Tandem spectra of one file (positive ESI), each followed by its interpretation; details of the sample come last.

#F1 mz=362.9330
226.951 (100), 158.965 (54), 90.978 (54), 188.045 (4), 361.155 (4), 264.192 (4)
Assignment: Likely salt cluster ion: C2H9O10SNa6+. Confidence 0.97. Observed at 613 s.

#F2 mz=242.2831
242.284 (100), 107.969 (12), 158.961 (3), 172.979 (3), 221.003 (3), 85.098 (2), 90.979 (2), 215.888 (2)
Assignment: Best ion formula, uncertain: C16H36N+. This scan alone may not settle the call. Observed at 614 s.

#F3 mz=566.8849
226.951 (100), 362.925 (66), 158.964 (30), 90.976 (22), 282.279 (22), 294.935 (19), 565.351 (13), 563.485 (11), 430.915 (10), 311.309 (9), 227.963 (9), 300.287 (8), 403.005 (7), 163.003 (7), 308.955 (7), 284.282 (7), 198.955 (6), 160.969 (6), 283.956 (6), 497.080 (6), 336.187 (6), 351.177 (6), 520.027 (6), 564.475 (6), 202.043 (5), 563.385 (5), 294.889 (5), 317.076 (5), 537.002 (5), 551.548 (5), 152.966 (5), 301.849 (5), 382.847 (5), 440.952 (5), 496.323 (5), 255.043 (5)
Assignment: Reads as inorganic or metal-containing ion. This scan alone may not settle the call. Confidence 0.62. Observed at 615 s.

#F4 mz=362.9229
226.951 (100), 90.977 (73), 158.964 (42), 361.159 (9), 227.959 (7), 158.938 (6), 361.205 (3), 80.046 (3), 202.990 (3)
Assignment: Reads as inorganic or metal-containing ion. Confidence 0.80. Observed at 615 s.

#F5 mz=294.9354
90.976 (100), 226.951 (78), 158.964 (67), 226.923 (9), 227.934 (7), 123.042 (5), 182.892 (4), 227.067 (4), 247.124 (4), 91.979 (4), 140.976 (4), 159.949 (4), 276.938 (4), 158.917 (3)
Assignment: Reads as inorganic or metal-containing ion. Confidence 0.80. Observed at 616 s.

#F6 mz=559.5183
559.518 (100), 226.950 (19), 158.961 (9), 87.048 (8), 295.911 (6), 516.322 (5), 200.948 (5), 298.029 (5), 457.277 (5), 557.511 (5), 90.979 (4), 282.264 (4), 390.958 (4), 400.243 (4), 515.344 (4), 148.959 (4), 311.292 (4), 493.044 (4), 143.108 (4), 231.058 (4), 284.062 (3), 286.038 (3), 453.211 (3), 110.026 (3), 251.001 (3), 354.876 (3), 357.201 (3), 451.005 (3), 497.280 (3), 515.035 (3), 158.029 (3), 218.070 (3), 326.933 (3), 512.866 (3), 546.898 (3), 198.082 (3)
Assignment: Best ion formula, uncertain: C34H68N2NaO2+. This ion alone may not settle the call. Observed at 618 s.

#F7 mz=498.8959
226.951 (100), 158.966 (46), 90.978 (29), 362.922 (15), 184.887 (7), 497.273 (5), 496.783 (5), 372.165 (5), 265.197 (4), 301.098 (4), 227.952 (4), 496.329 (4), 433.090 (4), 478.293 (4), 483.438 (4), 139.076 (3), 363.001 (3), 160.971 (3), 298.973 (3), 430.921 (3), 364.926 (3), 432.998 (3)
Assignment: Reads as inorganic or metal-containing ion. Confidence 0.80. Observed at 618 s.

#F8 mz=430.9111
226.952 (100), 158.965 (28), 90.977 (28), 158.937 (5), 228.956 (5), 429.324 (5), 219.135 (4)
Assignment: Reads as inorganic or metal-containing ion. Confidence 0.80. Observed at 619 s.

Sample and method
Source: Homo sapiens
Acquired on: impact
Study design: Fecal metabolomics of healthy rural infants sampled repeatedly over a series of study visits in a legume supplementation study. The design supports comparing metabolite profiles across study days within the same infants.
Sample metadata: clinical group: healthy; method: C18 reverse phase, ESI positive, Maxis Impact HD; time: day 2; material: feces; extract: ethanol-water (9:1)
Title: Malawi Legume Study
Tags: Stool, metabolomics
